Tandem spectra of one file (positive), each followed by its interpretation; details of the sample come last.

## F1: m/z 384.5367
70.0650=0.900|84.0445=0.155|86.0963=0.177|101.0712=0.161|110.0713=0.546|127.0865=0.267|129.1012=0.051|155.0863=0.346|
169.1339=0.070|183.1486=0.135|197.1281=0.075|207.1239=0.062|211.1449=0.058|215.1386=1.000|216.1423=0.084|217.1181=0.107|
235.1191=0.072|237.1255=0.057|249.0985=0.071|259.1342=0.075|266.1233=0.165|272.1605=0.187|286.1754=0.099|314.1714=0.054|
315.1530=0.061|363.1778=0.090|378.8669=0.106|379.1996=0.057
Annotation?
Small ions: 169.1339 C9H17N2O+, 155.0863 C12H11+, 127.0865 C6H11N2O+, 110.0713 C5H8N3+, 101.0712 C4H9N2O+, 86.0963 C5H12N+, 84.0445 C4H6NO+, 70.0650 C4H8N+. Often a marker: 110.0713 (histidine immonium), 86.0963 (leucine or isoleucine immonium), 84.0445 (glutamate or glutamine fragment); isomers are possible. No confident formula. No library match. RT 107 s.

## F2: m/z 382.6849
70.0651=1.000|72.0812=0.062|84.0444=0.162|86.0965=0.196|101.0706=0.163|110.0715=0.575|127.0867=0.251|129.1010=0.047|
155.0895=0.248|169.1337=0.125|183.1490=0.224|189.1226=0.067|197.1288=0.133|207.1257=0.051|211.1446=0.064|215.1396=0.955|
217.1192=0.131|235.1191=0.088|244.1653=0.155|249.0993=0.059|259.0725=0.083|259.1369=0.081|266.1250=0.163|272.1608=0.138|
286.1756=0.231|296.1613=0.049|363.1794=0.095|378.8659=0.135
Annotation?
Small ions: 169.1337 C9H17N2O+, 127.0867 C6H11N2O+, 101.0706 C4H9N2O+, 86.0965 C5H12N+, 84.0444 C4H6NO+, 72.0812 C4H10N+, 70.0651 C4H8N+. Often a marker: 86.0965 (leucine or isoleucine immonium), 84.0444 (glutamate or glutamine fragment), 70.0651 (proline immonium); isomers are possible. No confident formula. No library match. RT 120 s.

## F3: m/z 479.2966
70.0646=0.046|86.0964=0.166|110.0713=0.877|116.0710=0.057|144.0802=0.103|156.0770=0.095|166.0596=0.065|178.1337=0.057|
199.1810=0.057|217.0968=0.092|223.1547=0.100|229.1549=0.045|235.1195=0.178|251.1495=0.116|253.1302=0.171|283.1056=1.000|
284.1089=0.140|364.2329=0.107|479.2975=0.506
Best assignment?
C23H39N6O5+; most likely C23H38N6O5 as [M+H]+. No structure assigned. Class: Polypeptides. (p = 0.99). RT 117 s.
Ranked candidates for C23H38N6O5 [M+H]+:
CC(C)CC(N)C(=O)NC(CC(C)C)C(=O)NC(Cc1cnc[nH]1)C(=O)N1CCCC1C(=O)O (in silico), p=4%
CCC(C)C(N)C(=O)NC(CC(C)C)C(=O)NC(Cc1cnc[nH]1)C(=O)N1CCCC1C(=O)O (in silico), p=3%
CCC(C)C(NC(=O)C(N)CC(C)C)C(=O)NC(Cc1cnc[nH]1)C(=O)N1CCCC1C(=O)O (in silico), p=3%
something else, p=90%
Peak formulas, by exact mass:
479.2975 = C23H39N6O5+ (precursor)
364.2329 = C18H30N5O3+
253.1302 = C11H17N4O3+
251.1495 = C12H19N4O2+
235.1195 = C11H15N4O2+
229.1549 = C11H21N2O3+
217.0968 = C12H13N2O2+
199.1810 = C11H23N2O+
178.1337 = C10H16N3+
156.0770 = C6H10N3O2+
144.0802 = C10H10N+
116.0710 = C5H10NO2+
110.0713 = C5H8N3+
86.0964 = C5H12N+
70.0646 = C4H8N+

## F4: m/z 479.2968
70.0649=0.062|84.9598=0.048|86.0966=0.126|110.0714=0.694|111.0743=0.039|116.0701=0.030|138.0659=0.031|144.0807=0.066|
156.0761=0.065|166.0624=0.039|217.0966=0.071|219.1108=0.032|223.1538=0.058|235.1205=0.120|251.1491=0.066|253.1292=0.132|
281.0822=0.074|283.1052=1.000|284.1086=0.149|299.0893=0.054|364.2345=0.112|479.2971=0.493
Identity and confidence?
C23H39N6O5+; most likely C23H38N6O5 as [M+H]+. No structure assigned. Class: Polypeptides. (p = 0.99). RT 116 s.
Ranked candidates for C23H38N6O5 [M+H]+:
CC(C)CC(N)C(=O)NC(CC(C)C)C(=O)NC(Cc1cnc[nH]1)C(=O)N1CCCC1C(=O)O (in silico), p=4%
CCC(C)C(N)C(=O)NC(CC(C)C)C(=O)NC(Cc1cnc[nH]1)C(=O)N1CCCC1C(=O)O (in silico), p=3%
CCC(C)C(NC(=O)C(N)CC(C)C)C(=O)NC(Cc1cnc[nH]1)C(=O)N1CCCC1C(=O)O (in silico), p=3%
something else, p=90%
Peak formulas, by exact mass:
479.2971 = C23H39N6O5+ (precursor)
364.2345 = C18H30N5O3+
253.1292 = C11H17N4O3+
251.1491 = C12H19N4O2+
235.1205 = C13H17NO3+•
223.1538 = C10H23O5+
217.0966 = C12H13N2O2+
156.0761 = C6H10N3O2+
144.0807 = C10H10N+
110.0714 = C5H8N3+
86.0966 = C5H12N+
70.0649 = C4H8N+

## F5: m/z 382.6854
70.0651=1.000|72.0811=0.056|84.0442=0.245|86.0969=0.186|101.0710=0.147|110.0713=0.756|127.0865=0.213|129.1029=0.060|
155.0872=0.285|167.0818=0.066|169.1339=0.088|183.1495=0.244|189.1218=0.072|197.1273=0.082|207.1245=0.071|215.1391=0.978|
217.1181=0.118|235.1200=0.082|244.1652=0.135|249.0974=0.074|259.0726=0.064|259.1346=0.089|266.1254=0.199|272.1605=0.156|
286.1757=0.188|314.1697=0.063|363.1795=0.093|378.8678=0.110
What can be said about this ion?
Small ions: 169.1339 C9H17N2O+, 167.0818 C8H11N2O2+, 129.1029 C6H13N2O+, 127.0865 C6H11N2O+, 110.0713 C5H8N3+, 101.0710 C4H9N2O+, 86.0969 C5H12N+, 84.0442 C4H6NO+, 72.0811 C4H10N+, 70.0651 C4H8N+. Often a marker: 110.0713 (histidine immonium), 86.0969 (leucine or isoleucine immonium), 84.0442 (glutamate or glutamine fragment); isomers are possible. No confident formula. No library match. RT 121 s.

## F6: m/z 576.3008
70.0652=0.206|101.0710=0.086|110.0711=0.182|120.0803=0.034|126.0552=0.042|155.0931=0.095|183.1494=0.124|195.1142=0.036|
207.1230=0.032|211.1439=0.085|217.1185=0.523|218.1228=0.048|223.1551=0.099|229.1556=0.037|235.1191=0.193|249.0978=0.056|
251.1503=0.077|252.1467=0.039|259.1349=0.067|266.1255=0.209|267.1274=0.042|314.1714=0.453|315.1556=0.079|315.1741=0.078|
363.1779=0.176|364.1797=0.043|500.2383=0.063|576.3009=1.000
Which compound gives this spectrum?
Tentative composition C23H42N7O10+. This spectrum alone may not be enough to confirm it. (p = 0.57). RT 119 s.
Peak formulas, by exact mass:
576.3009 = C23H42N7O10+ (precursor)
363.1779 = C18H25N3O5+•
266.1255 = C11H16N5O3+
251.1503 = C12H19N4O2+
235.1191 = C11H15N4O2+
229.1556 = C11H21N2O3+
223.1551 = C11H19N4O+
211.1439 = C11H19N2O2+
183.1494 = C10H19N2O+
155.0931 = C6H11N4O+
126.0552 = C6H8NO2+
120.0803 = C8H10N+
110.0711 = C5H8N3+
101.0710 = C4H9N2O+
70.0652 = C4H8N+

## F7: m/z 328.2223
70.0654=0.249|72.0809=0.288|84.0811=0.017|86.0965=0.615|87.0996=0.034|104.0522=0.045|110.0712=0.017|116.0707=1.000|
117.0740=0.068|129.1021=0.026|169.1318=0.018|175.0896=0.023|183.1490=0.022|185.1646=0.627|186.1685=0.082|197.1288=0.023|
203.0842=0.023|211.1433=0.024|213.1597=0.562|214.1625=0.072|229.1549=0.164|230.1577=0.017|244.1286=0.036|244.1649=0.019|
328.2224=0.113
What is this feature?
[M+H]+ of C16H29N3O4; a weak lead is Leu-Val-Pro, CC(C)CC(N)C(=O)NC(C(=O)N1CCCC1C(=O)O)C(C)C or something close to it. Class: Carboxylic acids and derivatives. (p = 0.52). RT 108 s.
Ranked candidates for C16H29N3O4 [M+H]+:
Ile-Val-Pro, CCC(C)C(N)C(=O)NC(C(=O)N1CCCC1C(=O)O)C(C)C, p=10%
Val-Ile-Pro, CCC(C)C(NC(=O)C(N)C(C)C)C(=O)N1CCCC1C(=O)O, p=8%
Leu-Val-Pro, CC(C)CC(N)C(=O)NC(C(=O)N1CCCC1C(=O)O)C(C)C, p=6%
Val-Leu-Pro, CC(C)CC(NC(=O)C(N)C(C)C)C(=O)N1CCCC1C(=O)O, p=4%
something else, p=72%
Peak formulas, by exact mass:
328.2224 = C16H30N3O4+ (precursor)
229.1549 = C11H21N2O3+ loss of C5H9NO
213.1597 = C11H21N2O2+
185.1646 = C10H21N2O+
116.0707 = C5H10NO2+
86.0965 = C5H12N+
72.0809 = C4H10N+
70.0654 = C4H8N+

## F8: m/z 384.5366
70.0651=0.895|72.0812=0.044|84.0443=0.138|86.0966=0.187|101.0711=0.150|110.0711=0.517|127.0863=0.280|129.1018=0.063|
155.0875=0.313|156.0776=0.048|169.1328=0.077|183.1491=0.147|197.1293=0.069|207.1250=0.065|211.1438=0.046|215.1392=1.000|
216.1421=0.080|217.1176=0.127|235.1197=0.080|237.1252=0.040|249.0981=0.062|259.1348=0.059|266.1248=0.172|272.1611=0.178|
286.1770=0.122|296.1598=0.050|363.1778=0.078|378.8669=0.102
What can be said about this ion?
Small ions: 110.0711 C5H8N3+, 101.0711 C4H9N2O+, 86.0966 C5H12N+, 84.0443 C4H6NO+, 70.0651 C4H8N+. Often a marker: 110.0711 (histidine immonium), 86.0966 (leucine or isoleucine immonium), 70.0651 (proline immonium); isomers are possible. No confident formula. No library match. RT 108 s.

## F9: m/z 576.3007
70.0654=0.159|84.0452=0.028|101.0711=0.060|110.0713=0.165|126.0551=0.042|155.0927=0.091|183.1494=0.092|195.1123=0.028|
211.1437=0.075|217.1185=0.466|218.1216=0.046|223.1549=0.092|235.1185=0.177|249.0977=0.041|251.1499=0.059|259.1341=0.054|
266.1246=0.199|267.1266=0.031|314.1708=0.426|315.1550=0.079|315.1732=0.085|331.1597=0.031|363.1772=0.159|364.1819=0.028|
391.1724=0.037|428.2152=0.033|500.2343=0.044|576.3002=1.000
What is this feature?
Tentative composition C23H42N7O10+. This spectrum alone may not be enough to confirm it. (p = 0.70). RT 116 s.
Peak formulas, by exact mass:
576.3002 = C23H42N7O10+ (precursor)
500.2343 = C21H34N5O9+ loss of C2H8N2O
391.1724 = C16H27N2O9+
363.1772 = C15H27N2O8+
211.1437 = C11H19N2O2+
195.1123 = C10H15N2O2+
183.1494 = C10H19N2O+
155.0927 = C6H11N4O+
126.0551 = C6H8NO2+
110.0713 = C5H8N3+
101.0711 = C4H9N2O+
84.0452 = C4H6NO+
70.0654 = C4H8N+

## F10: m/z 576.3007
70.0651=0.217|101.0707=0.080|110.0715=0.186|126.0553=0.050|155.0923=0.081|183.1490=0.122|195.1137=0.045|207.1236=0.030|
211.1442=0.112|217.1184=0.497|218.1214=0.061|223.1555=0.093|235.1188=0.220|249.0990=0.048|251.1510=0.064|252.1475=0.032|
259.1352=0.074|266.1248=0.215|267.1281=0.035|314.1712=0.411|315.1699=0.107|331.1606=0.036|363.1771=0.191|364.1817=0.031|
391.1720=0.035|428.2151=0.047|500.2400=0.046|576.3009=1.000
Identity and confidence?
Tentative composition C23H42N7O10+. This spectrum alone may not be enough to confirm it. (p = 0.64). RT 118 s.
Peak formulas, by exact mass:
576.3009 = C23H42N7O10+ (precursor)
391.1720 = C16H27N2O9+
363.1771 = C15H27N2O8+
315.1699 = C18H23N2O3+
266.1248 = C11H16N5O3+
251.1510 = C12H19N4O2+
249.0990 = C11H13N4O3+
235.1188 = C11H15N4O2+
223.1555 = C11H19N4O+
217.1184 = C9H17N2O4+
211.1442 = C11H19N2O2+
195.1137 = C10H15N2O2+
183.1490 = C10H19N2O+
155.0923 = C6H11N4O+
126.0553 = C6H8NO2+
110.0715 = C5H8N3+
101.0707 = C4H9N2O+
70.0651 = C4H8N+

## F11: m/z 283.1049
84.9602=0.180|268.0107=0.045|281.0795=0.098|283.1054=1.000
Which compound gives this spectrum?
Ion formula C14H16N2NaO3+; adduct and structure open. May be an in-source fragment. RT 114 s.

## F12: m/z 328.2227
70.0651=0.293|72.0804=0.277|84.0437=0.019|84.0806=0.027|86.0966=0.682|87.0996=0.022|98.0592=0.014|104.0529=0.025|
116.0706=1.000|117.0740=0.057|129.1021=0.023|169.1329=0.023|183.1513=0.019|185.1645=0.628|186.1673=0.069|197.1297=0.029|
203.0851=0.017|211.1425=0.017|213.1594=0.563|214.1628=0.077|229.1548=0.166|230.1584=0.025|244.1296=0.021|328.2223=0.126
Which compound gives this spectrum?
[M+H]+ of C16H29N3O4; a weak lead is Leu-Val-Pro, CC(C)CC(N)C(=O)NC(C(=O)N1CCCC1C(=O)O)C(C)C or something close to it. Class: Carboxylic acids and derivatives. (p = 0.52). RT 107 s.
Ranked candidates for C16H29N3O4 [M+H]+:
Ile-Val-Pro, CCC(C)C(N)C(=O)NC(C(=O)N1CCCC1C(=O)O)C(C)C, p=10%
Val-Ile-Pro, CCC(C)C(NC(=O)C(N)C(C)C)C(=O)N1CCCC1C(=O)O, p=8%
Leu-Val-Pro, CC(C)CC(N)C(=O)NC(C(=O)N1CCCC1C(=O)O)C(C)C, p=6%
Val-Leu-Pro, CC(C)CC(NC(=O)C(N)C(C)C)C(=O)N1CCCC1C(=O)O, p=4%
something else, p=72%
Peak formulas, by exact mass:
328.2223 = C16H30N3O4+ (precursor)
229.1548 = C11H21N2O3+ loss of C5H9NO
213.1594 = C11H21N2O2+
185.1645 = C10H21N2O+
116.0706 = C5H10NO2+
86.0966 = C5H12N+
72.0804 = C4H10N+
70.0651 = C4H8N+

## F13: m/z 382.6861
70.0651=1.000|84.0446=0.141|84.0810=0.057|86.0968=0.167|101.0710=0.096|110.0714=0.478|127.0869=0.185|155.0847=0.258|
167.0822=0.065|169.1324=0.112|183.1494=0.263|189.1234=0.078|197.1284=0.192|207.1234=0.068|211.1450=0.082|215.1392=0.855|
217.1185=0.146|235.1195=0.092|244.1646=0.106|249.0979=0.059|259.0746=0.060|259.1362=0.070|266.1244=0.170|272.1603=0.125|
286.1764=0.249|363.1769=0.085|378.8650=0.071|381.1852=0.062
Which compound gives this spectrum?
Small ions: 127.0869 C6H11N2O+, 101.0710 C4H9N2O+, 86.0968 C5H12N+, 84.0810 C5H10N+, 84.0446 C4H6NO+, 70.0651 C4H8N+. Often a marker: 86.0968 (leucine or isoleucine immonium), 70.0651 (proline immonium); isomers are possible. No confident formula. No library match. RT 117 s.

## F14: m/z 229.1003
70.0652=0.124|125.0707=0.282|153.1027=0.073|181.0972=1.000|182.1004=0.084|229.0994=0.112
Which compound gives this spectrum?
[M+H]+ of C10H16N2O2S; a weak lead is cyclo(methionylpropyl), CSCCC1NC(=O)C2CCCN2C1=O or something close to it. (p = 0.60). RT 110 s.
Ranked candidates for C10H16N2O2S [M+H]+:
cyclo(methionylpropyl), CSCCC1NC(=O)C2CCCN2C1=O, p=60%
something else, p=40%
Peak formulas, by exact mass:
229.0994 = C10H17N2O2S+ (precursor)
181.0972 = C9H13N2O2+ loss of CH4S
153.1027 = C8H13N2O+ loss of C2H4OS
125.0707 = C6H9N2O+
70.0652 = C4H8N+

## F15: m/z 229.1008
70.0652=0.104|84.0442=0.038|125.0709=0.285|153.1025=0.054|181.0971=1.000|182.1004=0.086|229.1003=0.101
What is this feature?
[M+H]+ of C10H16N2O2S; a weak lead is cyclo(methionylpropyl), CSCCC1NC(=O)C2CCCN2C1=O or something close to it. (p = 0.60). RT 107 s.
Ranked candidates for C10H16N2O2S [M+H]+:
cyclo(methionylpropyl), CSCCC1NC(=O)C2CCCN2C1=O, p=60%
something else, p=40%
Peak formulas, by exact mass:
229.1003 = C10H17N2O2S+ (precursor)
181.0971 = C9H13N2O2+ loss of CH4S
153.1025 = C8H13N2O+ loss of C2H4OS
125.0709 = C6H9N2O+
70.0652 = C4H8N+

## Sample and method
Sample origin: Burkholderia
Instrument: impact
Strain: Burkholderia cenocepacia J2315
Medium: LB
Extract: solid-phase extraction
Time: 24 h
Project: Burkholderia trimethoprim LB
Keywords: Burkholderia, Trimethoprim
Accession: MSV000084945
